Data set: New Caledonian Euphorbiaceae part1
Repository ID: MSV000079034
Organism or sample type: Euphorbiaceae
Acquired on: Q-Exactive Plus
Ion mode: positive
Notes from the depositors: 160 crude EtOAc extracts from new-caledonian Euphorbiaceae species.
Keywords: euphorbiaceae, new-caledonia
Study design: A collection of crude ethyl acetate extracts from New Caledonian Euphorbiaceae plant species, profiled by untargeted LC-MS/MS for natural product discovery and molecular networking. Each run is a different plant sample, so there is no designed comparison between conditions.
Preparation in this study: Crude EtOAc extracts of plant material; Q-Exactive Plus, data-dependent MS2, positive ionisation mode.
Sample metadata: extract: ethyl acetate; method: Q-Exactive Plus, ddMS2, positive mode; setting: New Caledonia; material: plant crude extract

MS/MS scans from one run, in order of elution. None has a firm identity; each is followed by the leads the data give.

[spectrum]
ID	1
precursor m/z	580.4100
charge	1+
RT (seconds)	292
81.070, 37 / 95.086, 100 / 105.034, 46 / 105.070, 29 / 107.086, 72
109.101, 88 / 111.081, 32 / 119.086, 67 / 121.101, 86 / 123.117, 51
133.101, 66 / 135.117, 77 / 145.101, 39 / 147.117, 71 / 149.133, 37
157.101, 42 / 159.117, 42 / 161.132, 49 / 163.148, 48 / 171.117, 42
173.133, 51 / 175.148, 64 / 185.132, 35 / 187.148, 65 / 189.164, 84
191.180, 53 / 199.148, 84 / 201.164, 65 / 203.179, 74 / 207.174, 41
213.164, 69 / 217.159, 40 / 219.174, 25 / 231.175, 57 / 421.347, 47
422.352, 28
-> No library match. No confident formula. Low-mass fragments fit 173.133 C13H17+, 171.117 C13H15+, 163.148 C12H19+, 161.132 C12H17+, 159.117 C12H15+, 157.101 C12H13+, 149.133 C11H17+, 145.101 C11H13+, 119.086 C9H11+, 111.081 C7H11O+, 109.101 C8H13+, 107.086 C8H11+, 105.070 C8H9+, 95.086 C7H11+, 81.070 C6H9+.

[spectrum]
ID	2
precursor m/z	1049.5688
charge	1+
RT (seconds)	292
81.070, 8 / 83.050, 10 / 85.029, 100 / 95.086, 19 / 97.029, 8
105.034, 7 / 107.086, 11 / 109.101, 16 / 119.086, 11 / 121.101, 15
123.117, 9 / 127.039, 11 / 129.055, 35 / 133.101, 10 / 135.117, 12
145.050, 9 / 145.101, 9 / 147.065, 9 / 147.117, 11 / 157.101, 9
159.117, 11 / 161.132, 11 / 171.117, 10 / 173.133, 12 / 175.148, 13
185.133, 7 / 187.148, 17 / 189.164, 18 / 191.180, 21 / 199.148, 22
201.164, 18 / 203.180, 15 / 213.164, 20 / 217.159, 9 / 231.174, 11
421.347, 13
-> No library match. No confident formula. Low-mass fragments fit 173.133 C13H17+, 171.117 C13H15+, 161.132 C12H17+, 159.117 C12H15+, 157.101 C12H13+, 147.065 C6H11O4+, 145.101 C11H13+, 145.050 C6H9O4+, 129.055 C6H9O3+, 127.039 C6H7O3+, 119.086 C9H11+, 109.101 C8H13+, 107.086 C8H11+, 97.029 C5H5O2+, 95.086 C7H11+, 85.029 C4H5O2+, 83.050 C5H7O+, 81.070 C6H9+.

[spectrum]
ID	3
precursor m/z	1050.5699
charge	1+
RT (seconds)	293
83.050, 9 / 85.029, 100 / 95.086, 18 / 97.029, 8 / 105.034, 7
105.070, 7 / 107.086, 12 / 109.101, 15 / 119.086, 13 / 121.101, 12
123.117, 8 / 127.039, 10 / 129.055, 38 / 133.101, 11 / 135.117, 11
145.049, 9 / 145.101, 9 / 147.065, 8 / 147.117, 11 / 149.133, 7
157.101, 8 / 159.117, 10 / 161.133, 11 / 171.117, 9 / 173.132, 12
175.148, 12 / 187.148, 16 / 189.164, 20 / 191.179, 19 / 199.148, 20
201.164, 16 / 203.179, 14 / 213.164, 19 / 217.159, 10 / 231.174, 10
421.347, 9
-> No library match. No confident formula. Low-mass fragments fit 173.132 C13H17+, 171.117 C13H15+, 161.133 C12H17+, 159.117 C12H15+, 157.101 C12H13+, 149.133 C11H17+, 147.065 C6H11O4+, 145.101 C11H13+, 129.055 C6H9O3+, 127.039 C6H7O3+, 119.086 C9H11+, 109.101 C8H13+, 107.086 C8H11+, 105.070 C8H9+, 97.029 C5H5O2+, 95.086 C7H11+, 85.029 C4H5O2+, 83.050 C5H7O+.
